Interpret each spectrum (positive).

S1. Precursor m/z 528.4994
57.071|695 [C4H9+]
71.086|1000 [C5H11+]
80.949|801
82.945|232
85.102|914 [C6H13+]
89.060|677
90.977|430
96.922|78
98.105|108
99.117|84 [C7H15+]
101.060|414 [C5H9O2+]
102.092|77
105.070|401 [C8H9+]
107.967|107
111.044|333 [C6H7O2+]
119.086|103 [C9H11+]
129.055|782 [C6H9O3+]
133.086|479
147.065|751 [C6H11O4+]
232.928|362
250.938|329
282.905|114
Interpretation: Tentative composition C32H66NO4+. This ion alone may not settle the call. Estimated probability 0.69. Retention 159 s.

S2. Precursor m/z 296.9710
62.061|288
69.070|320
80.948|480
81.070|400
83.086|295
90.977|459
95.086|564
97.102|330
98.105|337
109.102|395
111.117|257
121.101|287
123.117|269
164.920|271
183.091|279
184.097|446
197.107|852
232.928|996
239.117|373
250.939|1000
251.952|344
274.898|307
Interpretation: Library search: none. Formula: undetermined. By mass alone: 95.086 C7H11+, 83.086 C6H11+, 81.070 C6H9+, 69.070 C5H9+, 62.061 C2H8NO+. Retention 160 s.

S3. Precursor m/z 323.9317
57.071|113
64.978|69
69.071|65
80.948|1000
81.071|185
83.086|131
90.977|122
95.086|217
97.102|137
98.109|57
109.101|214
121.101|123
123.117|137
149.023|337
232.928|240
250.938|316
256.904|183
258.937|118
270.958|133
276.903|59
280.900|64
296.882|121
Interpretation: Reads as inorganic or metal-containing ion. A better scan would help confirm this. Estimated probability 0.78. Retention 161 s.

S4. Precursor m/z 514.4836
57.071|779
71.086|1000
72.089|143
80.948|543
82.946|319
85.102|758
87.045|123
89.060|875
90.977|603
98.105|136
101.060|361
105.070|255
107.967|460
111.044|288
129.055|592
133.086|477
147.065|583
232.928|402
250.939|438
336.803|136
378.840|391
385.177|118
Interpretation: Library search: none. Formula: undetermined. By mass alone: 133.086 C6H13O3+, 129.055 C6H9O3+, 111.044 C6H7O2+, 105.070 C8H9+, 101.060 C5H9O2+, 89.060 C4H9O2+, 87.045 C4H7O2+, 85.102 C6H13+, 71.086 C5H11+, 57.071 C4H9+. Retention 161 s.

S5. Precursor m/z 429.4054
80.948|310
81.070|239 [C6H9+]
83.086|280 [C6H11+]
85.065|276 [C5H9O+]
89.060|221
90.977|197
91.058|307
95.086|201 [C7H11+]
97.102|301 [C7H13+]
109.102|243 [C8H13+]
111.117|299 [C8H15+]
114.091|204 [C6H12NO+]
116.071|172 [C5H10NO2+]
123.117|209
167.056|181
232.928|196
250.938|252
303.305|389 [C22H39+]
321.315|474
338.341|1000 [C22H44NO+]
339.346|233
359.029|300
Interpretation: Tentative composition C25H53N2O3+. A better scan would help confirm this. Estimated probability 0.72. Retention 162 s.

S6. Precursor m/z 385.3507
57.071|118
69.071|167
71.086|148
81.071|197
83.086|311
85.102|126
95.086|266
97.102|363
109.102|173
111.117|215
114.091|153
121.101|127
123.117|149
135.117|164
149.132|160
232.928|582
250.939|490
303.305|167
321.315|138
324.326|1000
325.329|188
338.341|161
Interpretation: Composition C23H46NO3+; not identified further. What was isolated is the M+1 isotope of that ion. Estimated probability 0.94. Retention 162 s.

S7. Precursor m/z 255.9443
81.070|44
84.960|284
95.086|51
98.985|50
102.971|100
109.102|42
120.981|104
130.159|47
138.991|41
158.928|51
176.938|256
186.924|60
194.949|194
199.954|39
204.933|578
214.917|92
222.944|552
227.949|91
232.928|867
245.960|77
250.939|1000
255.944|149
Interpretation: Reads as inorganic or metal-containing ion. Estimated probability 0.80. Retention 163 s.

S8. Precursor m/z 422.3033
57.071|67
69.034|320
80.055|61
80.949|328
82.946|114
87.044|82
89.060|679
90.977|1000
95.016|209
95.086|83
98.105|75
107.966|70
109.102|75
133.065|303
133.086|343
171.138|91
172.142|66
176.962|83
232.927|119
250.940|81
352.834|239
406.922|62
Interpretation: Composition C23H45KNO3+; not identified further. This ion alone may not settle the call. Much of the strong signal is not assigned to this ion. Retention 165 s.

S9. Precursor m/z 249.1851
133.101|34
150.068|281 [C9H10O2+•]
160.125|81
161.096|1000 [C11H13O+]
162.100|100
176.120|62
191.070|33
Interpretation: Ion C16H25O2+, likely [M+H]+ of C16H24O2; structure open. Estimated probability 0.86. Retention 166 s.

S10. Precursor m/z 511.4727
55.055|37
57.071|789 [C4H9+]
69.008|50
71.086|1000 [C5H11+]
80.948|71
83.050|43 [C5H7O+]
85.102|802 [C6H13+]
86.105|32
89.060|143
90.977|52
99.117|121 [C7H15+]
101.060|498 [C5H9O2+]
105.070|62 [C8H9+]
107.967|30
111.044|352 [C6H7O2+]
113.133|86 [C8H17+]
129.055|709 [C6H9O3+]
130.058|34
133.086|82
147.065|625 [C6H11O4+]
250.939|34
Interpretation: Composition C32H63O4+; not identified further. A better scan would help confirm this. Estimated probability 0.93. Retention 166 s.

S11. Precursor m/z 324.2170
57.071|128 [C4H9+]
62.061|252
64.978|57
69.071|116 [C5H9+]
71.086|58 [C5H11+]
80.948|1000
81.070|225 [C6H9+]
83.086|108 [C6H11+]
95.086|218 [C7H11+]
97.102|127 [C7H13+]
98.104|51
107.967|124
109.101|170 [C8H13+]
121.101|100 [C9H13+]
123.117|141
135.116|75
149.023|299 [C8H5O3+]
232.928|160
250.939|177
252.948|51
256.904|118
274.914|130
Interpretation: Tentative composition C18H30NO4+. A better scan would help confirm this. Estimated probability 0.69. Retention 167 s.

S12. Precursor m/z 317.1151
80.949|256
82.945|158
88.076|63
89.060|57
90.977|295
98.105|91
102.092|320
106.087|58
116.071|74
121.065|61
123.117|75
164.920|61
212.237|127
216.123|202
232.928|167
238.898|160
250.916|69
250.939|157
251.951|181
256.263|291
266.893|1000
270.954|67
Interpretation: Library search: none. Formula: undetermined. By mass alone: 121.065 C8H9O+, 116.071 C5H10NO2+, 106.087 C4H12NO2+, 102.092 C5H12NO+, 89.060 C4H9O2+, 88.076 C4H10NO+. Retention 167 s.

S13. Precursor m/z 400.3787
57.071|15 [C4H9+]
69.071|15 [C5H9+]
71.086|29 [C5H11+]
73.029|18 [C3H5O2+]
80.948|21
82.946|12
83.086|16 [C6H11+]
85.102|21 [C6H13+]
88.076|27 [C4H10NO+]
89.060|25
97.102|14 [C7H13+]
101.060|20 [C5H9O2+]
111.044|17 [C6H7O2+]
114.092|17 [C6H12NO+]
129.055|32 [C6H9O3+]
132.102|145 [C6H14NO2+]
133.086|17
147.065|22
150.113|230 [C6H16NO3+]
340.321|16 [C21H42NO2+]
356.352|56 [C22H46NO2+]
400.378|1000 [C24H50NO3+ precursor]
Interpretation: Tentative composition C24H50NO3+. Estimated probability 0.55. Retention 168 s.

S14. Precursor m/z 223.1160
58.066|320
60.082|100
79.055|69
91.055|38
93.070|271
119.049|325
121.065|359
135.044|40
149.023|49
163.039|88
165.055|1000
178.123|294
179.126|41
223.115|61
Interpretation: Tentative composition C12H16NO3+. What was isolated is the M+1 isotope of that ion. Estimated probability 0.88. Retention 170 s.

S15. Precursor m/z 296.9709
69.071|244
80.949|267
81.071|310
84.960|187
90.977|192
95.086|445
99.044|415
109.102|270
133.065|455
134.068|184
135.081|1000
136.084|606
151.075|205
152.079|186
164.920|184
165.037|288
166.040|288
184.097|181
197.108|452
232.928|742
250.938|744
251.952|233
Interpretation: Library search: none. Formula: undetermined. By mass alone: 95.086 C7H11+, 81.071 C6H9+, 69.071 C5H9+. Retention 171 s.

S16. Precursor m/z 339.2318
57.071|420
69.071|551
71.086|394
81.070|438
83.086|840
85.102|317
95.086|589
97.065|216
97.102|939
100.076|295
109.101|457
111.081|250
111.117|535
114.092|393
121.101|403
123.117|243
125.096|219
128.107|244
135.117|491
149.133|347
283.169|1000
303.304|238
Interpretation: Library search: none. Formula: undetermined. Losses from the precursor: C4H8 to 283.169. By mass alone: 149.133 C11H17+, 135.117 C10H15+, 128.107 C7H14NO+, 125.096 C8H13O+, 121.101 C9H13+, 114.092 C6H12NO+, 111.117 C8H15+, 111.081 C7H11O+, 109.101 C8H13+, 100.076 C5H10NO+, 97.102 C7H13+, 97.065 C6H9O+, 95.086 C7H11+, 85.102 C6H13+, 83.086 C6H11+, 81.070 C6H9+, 71.086 C5H11+, 69.071 C5H9+, 57.071 C4H9+. Retention 172 s.

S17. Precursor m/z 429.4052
57.071|233 [C4H9+]
80.948|263
81.070|219 [C6H9+]
83.086|262 [C6H11+]
85.066|229 [C5H9O+]
91.058|308
95.086|259 [C7H11+]
97.102|325 [C7H13+]
109.101|211 [C8H13+]
111.117|265 [C8H15+]
116.071|170 [C5H10NO2+]
123.117|236
135.117|197 [C10H15+]
157.122|166 [C9H17O2+]
167.055|227
232.928|231
250.938|200
303.305|414 [C22H39+]
321.316|410 [C22H41O+]
338.341|1000 [C22H44NO+]
339.345|189
359.027|232
Interpretation: Tentative composition C25H53N2O3+. A better scan would help confirm this. Estimated probability 0.76. Retention 172 s.

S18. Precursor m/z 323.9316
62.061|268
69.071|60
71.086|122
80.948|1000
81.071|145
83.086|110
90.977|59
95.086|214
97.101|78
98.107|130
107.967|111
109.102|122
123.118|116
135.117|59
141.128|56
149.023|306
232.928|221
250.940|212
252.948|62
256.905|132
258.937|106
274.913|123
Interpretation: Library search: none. Formula: undetermined. By mass alone: 109.102 C8H13+, 97.101 C7H13+, 95.086 C7H11+, 83.086 C6H11+, 81.071 C6H9+, 71.086 C5H11+, 69.071 C5H9+, 62.061 C2H8NO+. Retention 173 s.

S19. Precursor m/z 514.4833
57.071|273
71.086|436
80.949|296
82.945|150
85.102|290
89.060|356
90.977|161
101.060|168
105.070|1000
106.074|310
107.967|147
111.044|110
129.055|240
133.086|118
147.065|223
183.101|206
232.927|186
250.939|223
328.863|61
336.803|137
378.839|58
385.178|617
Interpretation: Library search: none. Formula: undetermined. By mass alone: 111.044 C6H7O2+, 105.070 C8H9+, 101.060 C5H9O2+, 89.060 C4H9O2+, 85.102 C6H13+, 71.086 C5H11+. Retention 173 s.

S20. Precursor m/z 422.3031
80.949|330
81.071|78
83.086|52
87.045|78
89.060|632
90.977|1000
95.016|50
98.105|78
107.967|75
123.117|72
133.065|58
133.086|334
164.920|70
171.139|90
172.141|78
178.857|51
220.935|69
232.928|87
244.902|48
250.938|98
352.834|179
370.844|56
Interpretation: Composition C23H45KNO3+; not identified further. This ion alone may not settle the call. Much of the strong signal is not assigned to this ion. Retention 177 s.

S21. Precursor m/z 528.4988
57.071|594 [C4H9+]
71.086|889 [C5H11+]
80.948|811
85.102|1000 [C6H13+]
87.045|86 [C4H7O2+]
89.060|411
90.977|430
98.106|322
99.118|117 [C7H15+]
101.060|318 [C5H9O2+]
104.108|222
105.070|216 [C8H9+]
107.967|256
111.044|313 [C6H7O2+]
129.055|733 [C6H9O3+]
133.086|242
147.065|705 [C6H11O4+]
164.921|100
232.929|381
250.939|359
282.904|86
300.913|80
Interpretation: Tentative composition C32H66NO4+. This ion alone may not settle the call. Estimated probability 0.86. Retention 182 s.

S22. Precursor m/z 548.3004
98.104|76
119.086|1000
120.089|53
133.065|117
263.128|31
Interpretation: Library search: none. Formula candidates: C33H42NO6+, score 0.60. If C33H42NO6+: assigned ions: 133.065 C9H9O+, 119.086 C9H11+. Retention 183 s.

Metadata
Instrument: Q Exactive Plus
Study design: Neuro-2a cells were exposed to the neonicotinoids imidacloprid and acetamiprid at two doses, alongside untreated controls. Non-targeted lipidomics and metabolomics were used to assess changes in cellular profiles.
Run type: pooled QC
Study: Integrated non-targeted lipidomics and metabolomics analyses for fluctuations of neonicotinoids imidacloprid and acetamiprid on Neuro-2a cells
Keywords: imidacloprid, acetamiprid, Neuro-2a cells, lipidomics, metabolomics
